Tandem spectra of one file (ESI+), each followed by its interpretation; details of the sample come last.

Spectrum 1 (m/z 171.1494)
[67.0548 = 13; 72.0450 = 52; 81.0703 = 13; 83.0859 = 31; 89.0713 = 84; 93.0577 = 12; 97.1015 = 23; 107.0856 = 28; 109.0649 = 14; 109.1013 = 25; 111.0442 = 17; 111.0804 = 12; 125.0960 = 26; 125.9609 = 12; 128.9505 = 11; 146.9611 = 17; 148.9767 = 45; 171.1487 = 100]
Small ions: 111.0804 C7H11O+, 109.1013 C8H13+, 97.1015 C7H13+, 89.0713 C3H9N2O+, 83.0859 C6H11+, 81.0703 C6H9+, 72.0450 C3H6NO+, 67.0548 C5H7+. Formula: undetermined. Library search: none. Retention time: 10.2 min.

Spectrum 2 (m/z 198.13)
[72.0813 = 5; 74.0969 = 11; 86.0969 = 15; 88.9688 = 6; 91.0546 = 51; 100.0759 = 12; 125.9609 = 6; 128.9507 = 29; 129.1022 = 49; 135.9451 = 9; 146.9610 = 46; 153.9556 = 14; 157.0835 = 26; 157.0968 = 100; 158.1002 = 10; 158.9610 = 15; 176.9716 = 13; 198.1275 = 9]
Small ions: 91.0546 C7H7+, 86.0969 C5H12N+, 74.0969 C4H12N+. Possible markers: 91.0546 (benzyl or tropylium), 86.0969 (leucine or isoleucine immonium). Formula: undetermined. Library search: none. Retention time: 10.2 min.

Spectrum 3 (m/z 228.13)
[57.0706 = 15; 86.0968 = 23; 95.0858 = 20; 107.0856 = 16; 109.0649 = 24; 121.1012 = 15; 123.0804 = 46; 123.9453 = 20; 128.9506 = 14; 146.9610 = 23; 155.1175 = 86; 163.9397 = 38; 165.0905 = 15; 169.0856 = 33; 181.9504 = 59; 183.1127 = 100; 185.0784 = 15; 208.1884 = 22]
Formula: undetermined. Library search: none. Retention time: 10.2 min.

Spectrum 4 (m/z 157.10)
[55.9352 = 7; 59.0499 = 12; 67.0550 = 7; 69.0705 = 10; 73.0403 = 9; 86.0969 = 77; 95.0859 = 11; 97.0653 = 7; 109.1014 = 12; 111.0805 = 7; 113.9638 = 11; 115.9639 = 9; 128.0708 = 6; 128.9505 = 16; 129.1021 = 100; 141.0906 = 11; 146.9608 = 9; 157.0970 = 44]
Small ions: 109.1014 C8H13+, 95.0859 C7H11+, 69.0705 C5H9+, 67.0550 C5H7+. Formula: undetermined. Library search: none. Retention time: 10.3 min.

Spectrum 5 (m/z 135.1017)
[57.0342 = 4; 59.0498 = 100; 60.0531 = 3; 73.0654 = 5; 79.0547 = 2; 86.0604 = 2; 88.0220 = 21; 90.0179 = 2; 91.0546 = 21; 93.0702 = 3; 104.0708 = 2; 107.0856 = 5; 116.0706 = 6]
Small ions: 73.0654 C4H9O+, 59.0498 C3H7O+. Formula: undetermined. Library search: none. Retention time: 10.3 min.

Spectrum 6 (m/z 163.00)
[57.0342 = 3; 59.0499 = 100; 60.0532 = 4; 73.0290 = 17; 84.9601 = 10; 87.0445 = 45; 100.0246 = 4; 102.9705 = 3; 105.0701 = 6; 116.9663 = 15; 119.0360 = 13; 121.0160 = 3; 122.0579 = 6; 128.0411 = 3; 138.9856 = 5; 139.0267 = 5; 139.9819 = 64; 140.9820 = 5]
Formula: undetermined. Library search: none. Retention time: 10.3 min.

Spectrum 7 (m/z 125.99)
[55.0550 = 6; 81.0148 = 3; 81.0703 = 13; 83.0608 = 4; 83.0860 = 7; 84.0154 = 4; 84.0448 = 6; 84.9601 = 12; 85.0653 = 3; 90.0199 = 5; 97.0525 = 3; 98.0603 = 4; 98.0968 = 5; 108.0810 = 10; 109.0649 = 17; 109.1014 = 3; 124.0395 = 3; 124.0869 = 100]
Formula: undetermined. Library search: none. Retention time: 10.3 min.

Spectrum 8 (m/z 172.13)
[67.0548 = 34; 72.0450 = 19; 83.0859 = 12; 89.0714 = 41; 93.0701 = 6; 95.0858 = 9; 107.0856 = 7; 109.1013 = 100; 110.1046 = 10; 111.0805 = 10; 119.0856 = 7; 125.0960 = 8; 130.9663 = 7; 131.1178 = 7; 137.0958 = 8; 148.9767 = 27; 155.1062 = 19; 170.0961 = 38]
Formula: undetermined. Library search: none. Retention time: 10.3 min.

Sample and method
Source: Nostoc punctiforme
MS platform: Q Exactive
Preparation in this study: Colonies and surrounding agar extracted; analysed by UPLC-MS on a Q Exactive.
Medium: BG110 agar (no nitrogen)
Extract: colony and surrounding agar
Strain: ATCC 29133 (PCC 73102)
Genotype: pks2 knockout
Data set: Nostoc punctiforme ATCC 29133
